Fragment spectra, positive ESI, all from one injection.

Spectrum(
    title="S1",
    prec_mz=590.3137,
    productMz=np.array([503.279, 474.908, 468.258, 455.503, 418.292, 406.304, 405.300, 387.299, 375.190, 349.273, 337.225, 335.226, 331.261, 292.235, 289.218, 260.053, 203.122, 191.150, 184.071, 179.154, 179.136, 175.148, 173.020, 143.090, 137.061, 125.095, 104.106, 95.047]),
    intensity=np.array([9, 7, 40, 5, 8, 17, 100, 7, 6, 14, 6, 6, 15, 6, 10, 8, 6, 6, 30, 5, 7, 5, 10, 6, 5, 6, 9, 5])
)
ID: A weak lead: PS 22:3, C28H48NO10P, [M+H]+. Confidence 0.65. Retention 5.5 min.

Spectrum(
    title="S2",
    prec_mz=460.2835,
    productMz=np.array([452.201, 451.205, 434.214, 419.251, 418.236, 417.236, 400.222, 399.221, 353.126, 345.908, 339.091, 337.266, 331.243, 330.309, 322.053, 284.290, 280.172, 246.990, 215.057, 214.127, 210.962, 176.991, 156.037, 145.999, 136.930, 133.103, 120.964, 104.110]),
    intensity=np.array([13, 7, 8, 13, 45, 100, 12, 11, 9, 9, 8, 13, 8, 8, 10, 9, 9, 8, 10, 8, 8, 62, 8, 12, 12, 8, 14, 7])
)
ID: Losses from the precursor: C3H6 to 418.236. Ion C21H44NNaO6P+, likely [M+Na]+ of C21H44NO6P; structure open. This scan alone may not settle the call. Confidence 0.85. Retention 6.3 min.

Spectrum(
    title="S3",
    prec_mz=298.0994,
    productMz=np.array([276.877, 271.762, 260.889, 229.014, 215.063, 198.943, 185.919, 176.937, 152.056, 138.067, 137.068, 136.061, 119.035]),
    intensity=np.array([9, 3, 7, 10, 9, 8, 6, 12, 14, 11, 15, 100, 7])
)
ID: Fragment formulas: 152.056 C5H6N5O+, 136.061 C5H6N5+. Tentatively 5'-methylthioadenosine, CSCC1OC(n2cnc3c(N)ncnc32)C(O)C1O (C11H15N5O3S, [M+H]+). Confidence 0.69. Retention 2.4 min.
Chance of each structure for C11H15N5O3S [M+H]+: 5'-methylthioadenosine, CSCC1OC(n2cnc3c(N)ncnc32)C(O)C1O (69%); other (31%)

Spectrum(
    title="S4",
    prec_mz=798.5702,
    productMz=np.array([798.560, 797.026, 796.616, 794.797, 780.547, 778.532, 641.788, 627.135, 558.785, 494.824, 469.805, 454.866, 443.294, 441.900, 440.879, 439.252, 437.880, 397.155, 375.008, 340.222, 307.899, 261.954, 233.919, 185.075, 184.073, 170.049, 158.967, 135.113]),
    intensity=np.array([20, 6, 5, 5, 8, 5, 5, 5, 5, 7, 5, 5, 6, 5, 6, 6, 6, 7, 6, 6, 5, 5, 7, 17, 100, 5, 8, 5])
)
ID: Likely the lipid PC 36:4;O (C44H80NO9P, [M+H]+). This scan alone may not settle the call. Confidence 0.87. Retention 8.5 min.

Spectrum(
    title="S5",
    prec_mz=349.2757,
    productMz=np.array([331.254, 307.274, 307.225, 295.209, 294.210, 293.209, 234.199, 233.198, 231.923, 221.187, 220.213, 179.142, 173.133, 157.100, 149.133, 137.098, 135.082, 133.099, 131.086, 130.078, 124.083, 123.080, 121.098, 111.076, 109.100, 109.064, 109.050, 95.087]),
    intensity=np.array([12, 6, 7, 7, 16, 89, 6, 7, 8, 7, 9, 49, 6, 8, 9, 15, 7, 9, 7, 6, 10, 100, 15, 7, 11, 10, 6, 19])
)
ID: Fragment formulas: 293.209 C18H29O3+, 179.142 C12H19O+, 137.098 C9H13O+, 123.080 C8H11O+, 109.100 C8H13+, 95.087 C7H11+. Tentative composition C22H37O3+. Confidence 0.55. Retention 7.0 min.

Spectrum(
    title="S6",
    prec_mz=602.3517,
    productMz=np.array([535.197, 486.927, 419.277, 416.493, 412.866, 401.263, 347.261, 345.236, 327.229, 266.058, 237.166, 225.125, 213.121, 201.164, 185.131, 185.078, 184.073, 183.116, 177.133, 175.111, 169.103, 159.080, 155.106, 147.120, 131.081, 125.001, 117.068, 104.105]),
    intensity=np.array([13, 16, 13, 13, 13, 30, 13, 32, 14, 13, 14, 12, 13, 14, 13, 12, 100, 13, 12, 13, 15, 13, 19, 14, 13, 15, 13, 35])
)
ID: A weak lead: PC 22:4;O, C30H52NO9P, [M+H]+. This scan alone may not settle the call. Confidence 0.51. Retention 5.1 min.

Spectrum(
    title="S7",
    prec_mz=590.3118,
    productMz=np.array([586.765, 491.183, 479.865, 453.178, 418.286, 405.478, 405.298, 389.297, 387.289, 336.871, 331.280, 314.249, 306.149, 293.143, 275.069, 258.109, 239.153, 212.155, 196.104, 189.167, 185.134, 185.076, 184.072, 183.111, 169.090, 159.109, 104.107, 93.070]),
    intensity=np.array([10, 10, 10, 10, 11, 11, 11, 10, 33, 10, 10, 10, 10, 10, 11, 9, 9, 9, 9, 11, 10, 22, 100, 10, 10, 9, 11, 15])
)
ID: Tentative composition C28H49NO10P+. Confidence 0.58. Retention 5.6 min.
Chance of each structure for C28H50NO11P [M+H-H2O]+: 2-(prostaglandin G2)-glycero-3-phosphocholine, CCCCCC(C=CC1C2CC(OO2)C1CC=CCCCC(=O)OC(CO)COP(=O)([O-])OCC[N+](C)(C)C)OO (14%); other (86%)

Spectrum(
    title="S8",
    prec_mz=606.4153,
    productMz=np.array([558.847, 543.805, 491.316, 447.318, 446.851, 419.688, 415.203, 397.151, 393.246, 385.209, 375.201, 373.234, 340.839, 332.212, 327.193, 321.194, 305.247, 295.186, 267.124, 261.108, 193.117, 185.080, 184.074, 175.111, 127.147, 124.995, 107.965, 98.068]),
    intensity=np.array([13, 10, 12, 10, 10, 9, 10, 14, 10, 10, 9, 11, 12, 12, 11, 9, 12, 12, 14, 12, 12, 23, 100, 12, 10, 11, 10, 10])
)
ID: A weak lead: PC 23:1, C31H60NO8P, [M+H]+. Confidence 0.58. Retention 7.0 min.

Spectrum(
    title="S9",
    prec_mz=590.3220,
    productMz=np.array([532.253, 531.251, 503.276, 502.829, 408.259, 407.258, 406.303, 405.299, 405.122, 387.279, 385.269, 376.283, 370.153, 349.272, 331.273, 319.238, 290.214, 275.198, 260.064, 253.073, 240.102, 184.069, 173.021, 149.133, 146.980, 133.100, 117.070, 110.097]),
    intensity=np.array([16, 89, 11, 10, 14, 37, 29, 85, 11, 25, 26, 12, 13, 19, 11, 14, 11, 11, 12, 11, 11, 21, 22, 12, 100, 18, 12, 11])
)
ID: A weak lead: LPC 22:6, C30H50NO7P, [M+Na]+. Confidence 0.52. Retention 6.0 min.

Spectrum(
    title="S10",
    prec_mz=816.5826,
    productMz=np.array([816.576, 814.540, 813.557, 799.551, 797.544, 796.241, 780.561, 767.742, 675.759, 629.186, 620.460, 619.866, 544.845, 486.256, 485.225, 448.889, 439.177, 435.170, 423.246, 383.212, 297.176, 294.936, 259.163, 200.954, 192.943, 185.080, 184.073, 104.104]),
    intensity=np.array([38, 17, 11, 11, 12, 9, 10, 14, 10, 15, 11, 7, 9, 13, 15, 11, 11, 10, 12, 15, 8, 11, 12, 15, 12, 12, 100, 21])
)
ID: Losses from the precursor: NH3 to 799.551, 2 H2O to 780.561. A weak lead: PC 36:3;O2, C44H82NO10P, [M+H]+. This scan alone may not settle the call. Confidence 0.68. Retention 7.7 min.

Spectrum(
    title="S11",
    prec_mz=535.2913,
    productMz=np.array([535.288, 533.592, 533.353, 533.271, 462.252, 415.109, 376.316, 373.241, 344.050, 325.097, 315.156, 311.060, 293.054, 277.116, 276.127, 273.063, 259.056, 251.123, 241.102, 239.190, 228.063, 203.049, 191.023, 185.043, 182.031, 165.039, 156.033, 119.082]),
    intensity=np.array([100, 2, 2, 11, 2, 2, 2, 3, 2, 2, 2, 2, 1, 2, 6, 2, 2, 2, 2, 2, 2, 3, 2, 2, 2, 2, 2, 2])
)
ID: Tentative composition C27H44NaO9+. Another ion of the same compound would help confirm this. Retention 5.8 min.

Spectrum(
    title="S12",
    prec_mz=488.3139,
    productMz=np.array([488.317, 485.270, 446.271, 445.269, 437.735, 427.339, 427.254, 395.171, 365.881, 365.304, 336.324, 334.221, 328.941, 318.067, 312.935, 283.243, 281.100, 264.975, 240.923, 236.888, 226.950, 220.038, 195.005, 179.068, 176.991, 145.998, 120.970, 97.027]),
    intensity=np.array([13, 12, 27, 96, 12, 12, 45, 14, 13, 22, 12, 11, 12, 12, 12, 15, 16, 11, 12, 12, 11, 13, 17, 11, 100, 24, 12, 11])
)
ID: Likely the lipid LPE O-18:1 (C23H48NO6P, [M+Na]+). Confidence 0.74. Retention 6.9 min.

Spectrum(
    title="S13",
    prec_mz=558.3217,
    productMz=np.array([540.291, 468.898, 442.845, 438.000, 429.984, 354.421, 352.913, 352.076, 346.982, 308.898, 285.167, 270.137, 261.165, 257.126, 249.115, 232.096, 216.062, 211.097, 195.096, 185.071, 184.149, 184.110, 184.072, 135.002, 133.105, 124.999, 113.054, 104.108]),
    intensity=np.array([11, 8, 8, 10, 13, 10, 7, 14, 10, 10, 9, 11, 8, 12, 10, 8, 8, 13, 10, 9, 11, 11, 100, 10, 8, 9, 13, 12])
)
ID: Tentative composition C28H49NO8P+. This scan alone may not settle the call. Confidence 0.80. Retention 5.1 min.

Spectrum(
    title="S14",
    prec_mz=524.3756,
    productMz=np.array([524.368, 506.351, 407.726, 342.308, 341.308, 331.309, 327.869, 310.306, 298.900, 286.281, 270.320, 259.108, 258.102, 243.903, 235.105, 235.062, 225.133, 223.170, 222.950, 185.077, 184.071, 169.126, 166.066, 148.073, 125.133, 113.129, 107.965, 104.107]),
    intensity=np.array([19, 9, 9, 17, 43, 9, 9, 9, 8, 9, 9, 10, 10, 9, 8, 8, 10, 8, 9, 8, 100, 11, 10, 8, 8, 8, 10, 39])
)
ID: Fragment formulas: 184.071 C5H15NO4P+, 104.107 C5H14NO+. Tentative composition C26H55NO7P+. Class: Glycerophospholipids. Confidence 0.78. Retention 6.8 min.

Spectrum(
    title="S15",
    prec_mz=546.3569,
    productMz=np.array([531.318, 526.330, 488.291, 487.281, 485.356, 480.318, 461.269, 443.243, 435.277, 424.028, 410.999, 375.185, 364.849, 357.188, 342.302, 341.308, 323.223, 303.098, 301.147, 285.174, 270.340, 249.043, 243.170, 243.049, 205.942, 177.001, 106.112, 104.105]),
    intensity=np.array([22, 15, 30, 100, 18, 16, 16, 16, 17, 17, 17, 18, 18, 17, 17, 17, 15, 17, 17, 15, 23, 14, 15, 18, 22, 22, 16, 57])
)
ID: Losses from the precursor: C3H9N to 487.281. Tentative composition C26H54NNaO7P+. This scan alone may not settle the call. Retention 6.8 min.

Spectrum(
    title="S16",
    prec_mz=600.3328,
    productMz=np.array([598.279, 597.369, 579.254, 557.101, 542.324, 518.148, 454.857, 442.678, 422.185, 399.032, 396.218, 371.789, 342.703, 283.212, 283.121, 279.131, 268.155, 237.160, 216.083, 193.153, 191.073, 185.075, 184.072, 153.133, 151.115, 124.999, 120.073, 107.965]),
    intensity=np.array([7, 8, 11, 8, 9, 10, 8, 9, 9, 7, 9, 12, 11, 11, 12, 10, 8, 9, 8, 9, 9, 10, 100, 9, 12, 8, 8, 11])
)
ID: Tentative composition C30H51NO9P+. This scan alone may not settle the call. Confidence 0.78. Retention 4.9 min.

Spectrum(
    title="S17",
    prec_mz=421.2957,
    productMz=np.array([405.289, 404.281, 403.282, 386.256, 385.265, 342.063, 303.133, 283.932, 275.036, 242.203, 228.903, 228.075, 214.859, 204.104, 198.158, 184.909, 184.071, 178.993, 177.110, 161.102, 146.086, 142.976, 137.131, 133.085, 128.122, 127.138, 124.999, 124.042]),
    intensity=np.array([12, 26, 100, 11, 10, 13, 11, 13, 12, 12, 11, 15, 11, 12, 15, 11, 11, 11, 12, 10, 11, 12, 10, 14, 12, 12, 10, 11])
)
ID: Losses from the precursor: H2O to 403.282. Tentative composition C25H41O5+. This scan alone may not settle the call. Much of the strong signal is not assigned to this ion. Retention 7.3 min.

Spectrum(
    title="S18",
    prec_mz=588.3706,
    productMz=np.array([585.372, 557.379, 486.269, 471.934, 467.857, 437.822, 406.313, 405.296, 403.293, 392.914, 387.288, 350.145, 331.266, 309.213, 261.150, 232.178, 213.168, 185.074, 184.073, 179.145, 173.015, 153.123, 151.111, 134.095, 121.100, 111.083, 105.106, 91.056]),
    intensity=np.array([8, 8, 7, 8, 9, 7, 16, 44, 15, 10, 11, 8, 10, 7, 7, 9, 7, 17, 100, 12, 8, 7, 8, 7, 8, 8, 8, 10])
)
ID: A weak lead: PC 22:3, C30H54NO8P, [M+H]+. This scan alone may not settle the call. Confidence 0.66. Retention 5.5 min.

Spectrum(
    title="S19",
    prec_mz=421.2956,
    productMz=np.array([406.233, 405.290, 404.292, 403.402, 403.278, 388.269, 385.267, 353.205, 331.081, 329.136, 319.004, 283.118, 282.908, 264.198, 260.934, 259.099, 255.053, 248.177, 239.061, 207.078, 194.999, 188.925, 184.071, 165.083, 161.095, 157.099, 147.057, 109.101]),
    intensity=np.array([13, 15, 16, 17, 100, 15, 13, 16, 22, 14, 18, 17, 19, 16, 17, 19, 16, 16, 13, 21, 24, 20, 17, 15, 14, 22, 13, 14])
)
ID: Tentative composition C25H41O5+. This scan alone may not settle the call. Much of the strong signal is not assigned to this ion. Retention 7.3 min.

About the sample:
Species: Acropora yongei
Mass spectrometer: maXis
Study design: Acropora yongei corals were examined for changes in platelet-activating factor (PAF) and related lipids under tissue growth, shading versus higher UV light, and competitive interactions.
Extract: 70% methanol
Method: C18 UPLC, positive ESI, maXis Q-TOF
Material: coral tissue extract
Project: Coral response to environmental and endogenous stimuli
